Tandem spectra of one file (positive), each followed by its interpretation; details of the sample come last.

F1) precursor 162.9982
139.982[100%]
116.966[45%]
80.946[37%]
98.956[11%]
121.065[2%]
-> Reads as inorganic or metal-containing ion. Retention 219 s.

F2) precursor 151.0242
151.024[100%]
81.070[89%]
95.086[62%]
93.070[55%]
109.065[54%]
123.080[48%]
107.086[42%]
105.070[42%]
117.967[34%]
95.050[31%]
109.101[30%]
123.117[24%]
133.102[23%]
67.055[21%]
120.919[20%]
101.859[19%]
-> Formula: undetermined. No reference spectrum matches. Retention 215 s.

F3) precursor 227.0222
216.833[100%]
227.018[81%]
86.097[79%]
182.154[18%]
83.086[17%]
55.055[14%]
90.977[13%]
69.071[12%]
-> Formula: undetermined. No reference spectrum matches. Retention 223 s.

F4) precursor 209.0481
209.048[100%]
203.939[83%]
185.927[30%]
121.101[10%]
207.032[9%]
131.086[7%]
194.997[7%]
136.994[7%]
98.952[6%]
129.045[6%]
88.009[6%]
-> Reads as inorganic or metal-containing ion. Retention 197 s.

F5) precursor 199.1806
74.097[100%] = C4H12N+ (C7H11NO lost)
140.107[49%] = C8H14NO+ (C3H9N lost)
100.076[27%] = C5H10NO+ (C6H13N lost)
199.181[24%] = C11H23N2O+ precursor
157.134[19%] = C8H17N2O+ (C3H6 lost)
194.943[16%]
98.061[8%] = C5H8NO+ (C6H15N lost)
83.086[7%] = C6H11+ (C5H12N2O lost)
82.065[7%] = C5H8N+ (C6H15NO lost)
72.045[7%] = C3H6NO+ (C8H17N lost)
193.947[5%]
86.097[4%]
55.055[4%]
139.123[3%]
69.070[2%]
-> Ion C11H23N2O+, likely [M+H]+ of C11H22N2O; structure open. Class: Organic carbonic acids and derivatives. Retention 210 s.
Structure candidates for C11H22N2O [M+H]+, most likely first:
- 3-cyclohexyl-1,1-diethylurea, CCN(CC)C(=O)NC1CCCCC1 0.20
- other 0.80

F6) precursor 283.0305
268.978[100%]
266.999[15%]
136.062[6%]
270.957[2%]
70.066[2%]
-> Reads as inorganic or metal-containing ion. Retention 212 s.

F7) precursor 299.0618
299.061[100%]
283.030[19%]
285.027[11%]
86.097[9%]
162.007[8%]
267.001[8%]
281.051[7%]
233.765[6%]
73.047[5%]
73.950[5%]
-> Reads as metal adduct ion. Retention 200 s.

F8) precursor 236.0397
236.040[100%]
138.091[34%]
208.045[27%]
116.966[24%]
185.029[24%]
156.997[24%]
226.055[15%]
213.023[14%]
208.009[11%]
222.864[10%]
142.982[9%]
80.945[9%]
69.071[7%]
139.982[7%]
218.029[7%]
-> Losses from the precursor: H2O to 218.029, CO to 208.045, C2H4 to 208.009. Formula: undetermined. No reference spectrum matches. Retention 196 s.

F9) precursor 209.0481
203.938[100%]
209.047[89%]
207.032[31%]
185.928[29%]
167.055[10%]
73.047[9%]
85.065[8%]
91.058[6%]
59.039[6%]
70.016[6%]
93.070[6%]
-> Reads as inorganic or metal-containing ion. A better scan would help confirm this. Retention 219 s.

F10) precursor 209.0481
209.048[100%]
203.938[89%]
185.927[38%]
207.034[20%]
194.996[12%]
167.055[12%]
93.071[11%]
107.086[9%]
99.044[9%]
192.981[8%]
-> Reads as inorganic or metal-containing ion. Retention 213 s.

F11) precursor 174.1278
174.128[100%] = C12H16N+ precursor
132.081[22%] = C9H10N+ (C3H6 lost)
129.091[15%]
57.071[12%] = C4H9+ (C8H7N lost)
89.964[9%]
159.104[8%] = C11H13N+•
117.958[8%]
118.065[7%] = C8H8N+ (C4H8 lost)
135.969[6%]
145.088[6%] = C10H11N+•
87.081[5%]
139.075[4%]
72.938[3%]
146.060[3%]
114.092[3%]
144.080[3%] = C10H10N+ (C2H6 lost)
158.096[2%] = C11H12N+ (CH4 lost)
131.073[2%]
-> [M+H]+ of C12H15N; best candidate, uncertain: 2,2,4-Trimethyl-1,2-dihydroquinoline, CC1=CC(C)(C)Nc2ccccc21. Retention 217 s.
Structure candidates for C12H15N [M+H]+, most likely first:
- 2,2,4-Trimethyl-1,2-dihydroquinoline, CC1=CC(C)(C)Nc2ccccc21 0.62
- 3-tert-butyl-1H-indole, CC(C)(C)c1c[nH]c2ccccc12 0.06
- 2-tert-butyl-3H-indole, CC(C)(C)C1=Nc2ccccc2C1 0.04
- other 0.28

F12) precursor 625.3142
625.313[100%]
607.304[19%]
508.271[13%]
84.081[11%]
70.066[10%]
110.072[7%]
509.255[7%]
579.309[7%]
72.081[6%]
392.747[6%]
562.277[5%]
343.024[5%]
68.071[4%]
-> Losses from the precursor: CH2O2 to 579.309. Fragments with one fitting formula: 110.072 C5H8N3+, 84.081 C5H10N+, 72.081 C4H10N+, 70.066 C4H8N+. Formula: undetermined. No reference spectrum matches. Retention 222 s.

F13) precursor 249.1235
203.118[100%] = C12H15N2O+ (CH2O2 lost)
249.123[78%] = C13H17N2O3+ precursor
190.110[34%] = C11H14N2O+•
189.102[28%] = C11H13N2O+ (C2H4O2 lost)
188.107[21%] = C12H14NO+ (CH3NO2 lost)
231.113[16%] = C13H15N2O2+ (H2O lost)
205.134[13%] = C12H17N2O+ (CO2 lost)
214.086[5%] = C13H12NO2+ (H2O + NH3 lost)
175.087[5%] = C10H11N2O+ (C3H6O2 lost)
161.096[3%]
180.016[3%]
-> Ion C13H17N2O3+, likely [M+H]+ of C13H16N2O3; structure open. Retention 198 s.

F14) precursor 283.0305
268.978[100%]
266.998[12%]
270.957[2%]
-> Reads as inorganic or metal-containing ion. Retention 218 s.

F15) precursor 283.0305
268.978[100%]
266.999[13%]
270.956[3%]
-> Reads as inorganic or metal-containing ion. Retention 223 s.

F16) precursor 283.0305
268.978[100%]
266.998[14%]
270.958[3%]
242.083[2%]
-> Reads as inorganic or metal-containing ion. Retention 200 s.

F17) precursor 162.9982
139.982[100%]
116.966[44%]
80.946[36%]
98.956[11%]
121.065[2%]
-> Reads as inorganic or metal-containing ion. Retention 214 s.

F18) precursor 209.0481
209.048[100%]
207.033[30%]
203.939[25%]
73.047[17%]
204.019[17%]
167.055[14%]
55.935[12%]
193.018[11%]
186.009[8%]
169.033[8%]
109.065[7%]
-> Reads as inorganic or metal-containing ion. A better scan would help confirm this. Retention 203 s.

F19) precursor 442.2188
271.165[100%] = C13H23N2O4+ (C7H9NO4 lost)
130.050[89%] = C5H8NO3+
137.107[45%] = C8H13N2+
442.219[32%] = C20H32N3O8+ precursor
149.107[27%] = C9H13N2+
424.207[25%]
84.045[23%] = C4H6NO+
136.099[17%] = C8H12N2+•
70.066[13%] = C4H8N+
253.155[12%] = C13H21N2O3+ (C7H11NO5 lost)
135.092[11%] = C8H11N2+
205.134[10%] = C12H17N2O+
382.196[10%]
187.123[8%] = C12H15N2+
271.198[7%]
86.097[6%] = C5H12N+
99.044[6%] = C5H7O2+
199.124[6%] = C13H15N2+
-> Tentative composition C20H32N3O8+. Retention 211 s.

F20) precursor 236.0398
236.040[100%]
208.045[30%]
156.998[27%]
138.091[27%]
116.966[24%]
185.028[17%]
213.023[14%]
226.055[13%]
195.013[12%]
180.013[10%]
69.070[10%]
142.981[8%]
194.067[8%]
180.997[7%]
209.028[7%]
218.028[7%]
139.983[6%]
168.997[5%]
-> Losses from the precursor: HCN to 209.028, CO to 208.045. Formula: undetermined. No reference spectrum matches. Retention 207 s.

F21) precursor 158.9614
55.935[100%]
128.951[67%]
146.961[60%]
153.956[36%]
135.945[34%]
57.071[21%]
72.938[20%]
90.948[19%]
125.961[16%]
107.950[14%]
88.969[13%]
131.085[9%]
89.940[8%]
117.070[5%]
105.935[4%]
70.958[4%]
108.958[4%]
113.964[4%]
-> Reads as inorganic or metal-containing ion. Retention 217 s.

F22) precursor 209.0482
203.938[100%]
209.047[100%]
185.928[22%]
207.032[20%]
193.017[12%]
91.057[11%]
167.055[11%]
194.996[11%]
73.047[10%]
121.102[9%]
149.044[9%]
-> Reads as inorganic or metal-containing ion. A better scan would help confirm this. Retention 208 s.

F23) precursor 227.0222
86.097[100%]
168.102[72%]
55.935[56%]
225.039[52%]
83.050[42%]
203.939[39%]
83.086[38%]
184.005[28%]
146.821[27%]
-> Reads as inorganic or metal-containing ion. A better scan would help confirm this. Retention 196 s.

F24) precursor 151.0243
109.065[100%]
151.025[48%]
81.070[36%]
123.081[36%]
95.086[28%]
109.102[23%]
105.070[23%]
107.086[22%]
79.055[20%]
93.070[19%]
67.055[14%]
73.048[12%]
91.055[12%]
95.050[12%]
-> Formula: undetermined. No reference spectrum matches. Retention 222 s.

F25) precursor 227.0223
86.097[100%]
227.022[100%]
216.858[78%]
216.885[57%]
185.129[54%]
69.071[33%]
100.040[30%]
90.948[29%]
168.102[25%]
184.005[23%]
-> Fragments with one fitting formula: 100.040 C4H6NO2+. Formula: undetermined. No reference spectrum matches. Retention 209 s.

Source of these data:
Organism: Nostoc punctiforme PCC 73102
Mass spectrometer: Q Exactive HF
Method: C18 reverse phase, positive ESI, Q Exactive HF
Material: culture supernatant (SPE)
Extract: solid-phase extraction of supernatant
Study: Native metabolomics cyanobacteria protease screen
